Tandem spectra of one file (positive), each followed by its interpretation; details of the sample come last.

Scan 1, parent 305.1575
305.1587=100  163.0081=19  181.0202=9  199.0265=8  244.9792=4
The ion is C12H26NaO7+. Another ion of the same compound would help confirm this. It comes off at 2.2 min.

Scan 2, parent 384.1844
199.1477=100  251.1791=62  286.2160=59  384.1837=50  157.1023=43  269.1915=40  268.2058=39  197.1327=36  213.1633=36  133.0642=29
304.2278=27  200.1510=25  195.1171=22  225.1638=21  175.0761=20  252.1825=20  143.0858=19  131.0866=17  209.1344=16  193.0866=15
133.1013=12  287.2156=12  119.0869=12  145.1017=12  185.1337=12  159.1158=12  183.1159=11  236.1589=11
Likely formula C19H29NO5S ([M+H]+, ion C19H30NO5S+). It comes off at 2.7 min.
Peaks:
- 133.0642 = C9H9O+
- 133.1013 = C10H13+
- 143.0858 = C11H11+
- 145.1017 = C11H13+
- 175.0761 = C11H11O2+
- 193.0866 = C11H13O3+
- 195.1171 = C15H15+
- 197.1327 = C15H17+
- 199.1477 = C15H19+
- 213.1633 = C16H21+
- 225.1638 = C17H21+
- 236.1589 = C15H24S+•
- 286.2160 = C19H28NO+
- 304.2278 = C19H30NO2+
- 384.1837 = C19H30NO5S+ (precursor)

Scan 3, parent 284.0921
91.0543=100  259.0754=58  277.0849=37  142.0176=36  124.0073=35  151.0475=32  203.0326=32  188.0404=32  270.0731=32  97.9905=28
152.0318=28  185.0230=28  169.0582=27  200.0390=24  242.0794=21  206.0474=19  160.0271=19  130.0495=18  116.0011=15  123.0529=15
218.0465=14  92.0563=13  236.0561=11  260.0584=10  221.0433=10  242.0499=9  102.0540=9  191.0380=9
Small ions: 130.0495 C5H8NO3+, 91.0543 C7H7+. Commonly read as 91.0543 (benzyl or tropylium), though other structures fit. It comes off at 2.0 min.

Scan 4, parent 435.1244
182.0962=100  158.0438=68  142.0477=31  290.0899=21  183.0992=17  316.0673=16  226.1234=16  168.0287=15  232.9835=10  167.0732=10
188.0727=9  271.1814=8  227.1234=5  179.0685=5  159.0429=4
Tentatively N6-Threonylcarbamoyladenosine, CC(O)C(NC(=O)Nc1ncnc2c1ncn2C1OC(CO)C(O)C1O)C(=O)O (C15H20N6O8, [M+Na]+). It comes off at 2.3 min.
Peaks:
- 142.0477 = C4H9NNaO3+
- 158.0438 = C5H5N5Na+
- 316.0673 = C13H10N5O5+
Structure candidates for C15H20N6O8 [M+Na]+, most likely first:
- N6-Threonylcarbamoyladenosine, CC(O)C(NC(=O)Nc1ncnc2c1ncn2C1OC(CO)C(O)C1O)C(=O)O, p=58%
- CC(O)C(NC(=O)Nc1ncnc2c1ncn2C1(CO)OCC(O)C1O)C(=O)O, p=6%
- other, p=36%

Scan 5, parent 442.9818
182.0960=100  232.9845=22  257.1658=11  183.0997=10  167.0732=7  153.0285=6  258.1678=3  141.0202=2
Likely inorganic or metal-containing ion. A better scan would help confirm this. It comes off at 2.2 min.

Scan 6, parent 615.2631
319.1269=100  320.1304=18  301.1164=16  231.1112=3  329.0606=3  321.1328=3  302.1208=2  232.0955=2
Likely formula C14H20N2O5 ([2M+Na]+, ion C28H40N4NaO10+). Another ion of the same compound would help confirm this. It comes off at 2.8 min.
Peaks:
- 301.1164 = C14H18N2NaO4+
- 319.1269 = C14H20N2NaO5+

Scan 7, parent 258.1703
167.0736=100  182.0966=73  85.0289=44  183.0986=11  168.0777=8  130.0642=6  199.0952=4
The ion is C13H24NO4+. A better scan would help confirm this. Some main peaks are unassigned, so the spectrum may be mixed. It comes off at 2.5 min.

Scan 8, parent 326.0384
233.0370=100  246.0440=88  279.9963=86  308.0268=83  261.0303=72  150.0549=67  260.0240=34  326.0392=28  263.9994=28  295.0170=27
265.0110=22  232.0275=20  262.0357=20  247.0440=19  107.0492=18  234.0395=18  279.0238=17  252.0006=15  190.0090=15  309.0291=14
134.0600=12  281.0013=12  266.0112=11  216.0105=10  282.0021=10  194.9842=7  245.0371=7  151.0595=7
[M+H]+ of C11H11N5O3S2, probably Urothion, CSc1c(C(O)CO)sc2nc3nc(N)[nH]c(=O)c3nc12. It comes off at 1.6 min.
Peaks:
- 107.0492 = C7H7O+
- 134.0600 = C8H8NO+
- 150.0549 = C8H8NO2+
- 233.0370 = C9H7N5OS+•
- 246.0440 = C10H8N5OS+
- 252.0006 = C8H6N5OS2+
- 260.0240 = C10H6N5O2S+
- 279.0238 = C10H9N5OS2+•
- 279.9963 = C9H6N5O2S2+
- 308.0268 = C11H10N5O2S2+
- 326.0392 = C11H12N5O3S2+ (precursor)
Structure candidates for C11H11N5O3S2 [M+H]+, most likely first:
- Urothion, CSc1c(C(O)CO)sc2nc3nc(N)[nH]c(=O)c3nc12, p=77%
- other, p=23%

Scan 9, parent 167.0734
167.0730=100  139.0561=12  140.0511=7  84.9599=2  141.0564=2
Likely calcium adduct ion: CaC6H13N3+. It comes off at 2.1 min.

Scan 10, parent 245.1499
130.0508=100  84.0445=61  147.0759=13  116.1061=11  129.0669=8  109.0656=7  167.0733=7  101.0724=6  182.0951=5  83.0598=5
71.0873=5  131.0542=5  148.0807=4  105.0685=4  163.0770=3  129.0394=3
Best ion formula, uncertain: C11H21N2O4+. Another ion of the same compound would help confirm this. It comes off at 2.7 min.
Peaks:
- 83.0598 = C4H7N2+
- 84.0445 = C4H6NO+
- 109.0656 = C7H9O+
- 129.0669 = C5H9N2O2+
- 130.0508 = C5H8NO3+
- 147.0759 = C5H11N2O3+

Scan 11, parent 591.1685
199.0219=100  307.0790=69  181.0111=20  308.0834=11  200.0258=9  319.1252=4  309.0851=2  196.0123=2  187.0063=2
Best ion formula, uncertain: C26H32NaO14+. It comes off at 2.8 min.
Peaks:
- 181.0111 = C6H6NaO5+
- 199.0219 = C6H8NaO6+
- 307.0790 = C13H16NaO7+

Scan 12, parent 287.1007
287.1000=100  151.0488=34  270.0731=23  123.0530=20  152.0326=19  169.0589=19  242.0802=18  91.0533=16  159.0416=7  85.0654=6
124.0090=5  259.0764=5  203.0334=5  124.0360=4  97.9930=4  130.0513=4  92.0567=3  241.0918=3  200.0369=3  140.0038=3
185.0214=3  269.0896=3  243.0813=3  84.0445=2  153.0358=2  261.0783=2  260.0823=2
[M+Na]+ of C13H16N2O4, probably Phenylacetylglutamine, NC(=O)CCC(NC(=O)Cc1ccccc1)C(=O)O. A better scan would help confirm this. It comes off at 2.0 min.
Peaks:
- 84.0445 = C4H6NO+
- 85.0654 = C5H9O+
- 123.0530 = C4H8N2NaO+
- 124.0360 = C4H7NNaO2+
- 151.0488 = C5H8N2NaO2+
- 152.0326 = C5H7NNaO3+
- 159.0416 = C8H8NaO2+
- 169.0589 = C5H10N2NaO3+
- 185.0214 = C9H6NaO3+
- 203.0334 = C11H7O4+
- 269.0896 = C13H14N2NaO3+
- 270.0731 = C13H13NNaO4+
- 287.1000 = C13H16N2NaO4+ (precursor)
Structure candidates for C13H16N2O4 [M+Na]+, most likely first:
- Phenylacetylglutamine, NC(=O)CCC(NC(=O)Cc1ccccc1)C(=O)O, p=89%
- other, p=11%

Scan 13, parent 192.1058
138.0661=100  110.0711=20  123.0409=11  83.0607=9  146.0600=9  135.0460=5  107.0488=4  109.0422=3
The ion is C8H18NO2S+. A better scan would help confirm this. Some main peaks are unassigned, so the spectrum may be mixed. It comes off at 2.2 min.

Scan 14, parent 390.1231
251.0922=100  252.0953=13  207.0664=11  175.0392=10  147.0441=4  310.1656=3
Likely formula C16H24NO8S ([M]+, ion C16H24NO8S+). It comes off at 1.5 min.
Peaks:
- 147.0441 = C9H7O2+
- 175.0392 = C10H7O3+
- 251.0922 = C13H15O5+
Structure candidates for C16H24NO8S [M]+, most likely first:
- COc1cc(C=CC(=O)OCC[N+](C)(C)C)cc(OC)c1OS(=O)(=O)O (in silico), p=15%
- other, p=85%

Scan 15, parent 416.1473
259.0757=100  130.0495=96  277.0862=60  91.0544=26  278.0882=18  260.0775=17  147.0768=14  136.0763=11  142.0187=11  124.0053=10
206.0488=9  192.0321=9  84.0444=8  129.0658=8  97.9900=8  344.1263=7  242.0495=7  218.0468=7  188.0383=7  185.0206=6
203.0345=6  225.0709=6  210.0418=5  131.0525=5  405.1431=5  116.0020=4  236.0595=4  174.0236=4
Small ions: 147.0768 C5H11N2O3+, 136.0763 C8H10NO+, 130.0495 C5H8NO3+, 129.0658 C5H9N2O2+, 91.0544 C7H7+, 84.0444 C4H6NO+. Commonly read as 91.0544 (benzyl or tropylium), though other structures fit. It comes off at 2.0 min.

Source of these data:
Organism or sample type: Homo sapiens
MS platform: maXis
Study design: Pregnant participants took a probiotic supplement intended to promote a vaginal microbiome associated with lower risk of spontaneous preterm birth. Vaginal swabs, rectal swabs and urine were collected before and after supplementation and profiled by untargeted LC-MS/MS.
Run details: treatment: before probiotic supplement; material: urine; clinical group: pregnant; method: C18 RP-UHPLC, positive, Bruker maXis Impact
Data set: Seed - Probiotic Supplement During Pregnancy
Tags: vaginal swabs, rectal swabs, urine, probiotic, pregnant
